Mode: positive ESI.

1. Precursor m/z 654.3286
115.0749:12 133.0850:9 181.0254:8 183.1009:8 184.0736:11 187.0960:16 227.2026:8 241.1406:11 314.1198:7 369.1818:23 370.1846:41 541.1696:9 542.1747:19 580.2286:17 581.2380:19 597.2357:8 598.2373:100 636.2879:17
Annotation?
Small ions: 115.0749 C6H11O2+. No confident formula. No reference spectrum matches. Retention 1040 s.

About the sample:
Source: Homo sapiens
Acquired on: LTQ Orbitrap Velos
This injection: method: lipidomics, positive mode, HSS T3 column, LTQ Orbitrap Velos; treatment: icMERS-CoV infection; material: primary human microvascular endothelial cells; extract: MPLEx chloroform phase (lipids); time: 48 h
Data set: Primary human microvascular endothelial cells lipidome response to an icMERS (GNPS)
Tags: omics, lipidomics, MERS-CoV
